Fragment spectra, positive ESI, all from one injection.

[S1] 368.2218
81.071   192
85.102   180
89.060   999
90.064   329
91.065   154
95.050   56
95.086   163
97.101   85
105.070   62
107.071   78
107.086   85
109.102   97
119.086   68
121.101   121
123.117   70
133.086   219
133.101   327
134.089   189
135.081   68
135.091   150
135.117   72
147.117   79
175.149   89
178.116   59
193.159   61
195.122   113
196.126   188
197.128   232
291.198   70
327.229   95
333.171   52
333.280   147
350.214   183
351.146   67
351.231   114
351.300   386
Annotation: The ion is C23H30NO3+. This scan alone may not settle the call. RT 10.7 min.
Assigned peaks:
  81.071 C6H9+
  85.102 C6H13+
  95.050 C6H7O+
  95.086 C7H11+
  97.101 C7H13+
  105.070 C8H9+
  107.071 C4H11O3+
  107.086 C8H11+
  109.102 C8H13+
  119.086 C9H11+
  121.101 C9H13+
  123.117 C9H15+
  133.101 C10H13+
  135.081 C9H11O+
  135.117 C10H15+
  147.117 C11H15+
  175.149 C13H19+
  193.159 C13H21O+
  196.126 C15H16+•
  350.214 C23H28NO2+ loss of H2O

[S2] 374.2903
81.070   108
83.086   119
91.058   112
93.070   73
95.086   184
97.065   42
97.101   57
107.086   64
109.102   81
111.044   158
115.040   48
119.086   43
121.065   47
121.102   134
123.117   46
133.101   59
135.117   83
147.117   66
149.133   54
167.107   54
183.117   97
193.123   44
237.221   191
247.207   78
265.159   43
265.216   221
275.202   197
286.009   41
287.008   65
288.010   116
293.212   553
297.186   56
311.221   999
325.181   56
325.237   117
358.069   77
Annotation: Ion C20H40NO5+, likely [M+NH4]+ of C20H36O5; structure open. RT 10.8 min.
Assigned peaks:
  81.070 C6H9+
  83.086 C6H11+
  93.070 C7H9+
  95.086 C7H11+
  97.065 C6H9O+
  97.101 C7H13+
  107.086 C8H11+
  109.102 C8H13+
  111.044 C6H7O2+
  115.040 C5H7O3+
  119.086 C9H11+
  121.065 C8H9O+
  121.102 C9H13+
  123.117 C9H15+
  133.101 C10H13+
  135.117 C10H15+
  147.117 C11H15+
  149.133 C11H17+
  167.107 C10H15O2+
  183.117 C14H15+
  193.123 C12H17O2+
  247.207 C17H27O+
  265.216 C17H29O2+
  275.202 C18H27O2+ loss of C2H13NO3
  293.212 C18H29O3+ loss of C2H11NO2

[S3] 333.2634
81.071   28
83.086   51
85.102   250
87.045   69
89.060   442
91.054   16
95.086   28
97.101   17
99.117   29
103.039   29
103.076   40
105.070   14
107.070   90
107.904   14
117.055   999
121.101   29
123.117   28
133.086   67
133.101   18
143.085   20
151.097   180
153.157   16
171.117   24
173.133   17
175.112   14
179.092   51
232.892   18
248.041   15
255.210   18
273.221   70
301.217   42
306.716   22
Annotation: Ion C18H37O5+, likely [M+H]+ of C18H36O5; structure open. RT 11.0 min.
Assigned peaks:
  83.086 C6H11+
  85.102 C6H13+
  87.045 C4H7O2+
  107.070 C4H11O3+
  117.055 C5H9O3+
  151.097 C6H15O4+
  179.092 C7H15O5+

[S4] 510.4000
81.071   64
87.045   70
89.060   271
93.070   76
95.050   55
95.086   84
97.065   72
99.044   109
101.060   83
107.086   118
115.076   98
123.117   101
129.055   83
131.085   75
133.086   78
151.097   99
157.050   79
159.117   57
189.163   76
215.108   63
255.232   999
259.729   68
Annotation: Ion C26H56NO8+, likely [M+NH4]+ of C26H52O8; structure open. Likely class: Carboxylic acids and derivatives. This scan alone may not settle the call. RT 11.0 min.
Assigned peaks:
  81.071 C6H9+
  87.045 C4H7O2+
  89.060 C4H9O2+
  93.070 C7H9+
  95.050 C6H7O+
  95.086 C7H11+
  97.065 C6H9O+
  99.044 C5H7O2+
  101.060 C5H9O2+
  107.086 C8H11+
  115.076 C6H11O2+
  123.117 C9H15+
  129.055 C6H9O3+
  133.086 C6H13O3+
  151.097 C6H15O4+
  157.050 C7H9O4+
  159.117 C12H15+
  215.108 C14H15O2+
  255.232 C16H31O2+
Ranked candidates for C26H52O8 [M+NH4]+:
  CCCCCCCCCCCCCOCCOCCOCCOCCOCCOCC(=O)OC (0.42)
  not listed (0.58)

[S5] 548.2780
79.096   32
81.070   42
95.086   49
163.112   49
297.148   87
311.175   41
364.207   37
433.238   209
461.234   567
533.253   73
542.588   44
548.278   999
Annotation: Low-mass fragments fit 163.112 C11H15O+, 95.086 C7H11+, 81.070 C6H9+. RT 12.1 min.

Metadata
Source given for the study: environmental samples
Instrument: Q Exactive
Preparation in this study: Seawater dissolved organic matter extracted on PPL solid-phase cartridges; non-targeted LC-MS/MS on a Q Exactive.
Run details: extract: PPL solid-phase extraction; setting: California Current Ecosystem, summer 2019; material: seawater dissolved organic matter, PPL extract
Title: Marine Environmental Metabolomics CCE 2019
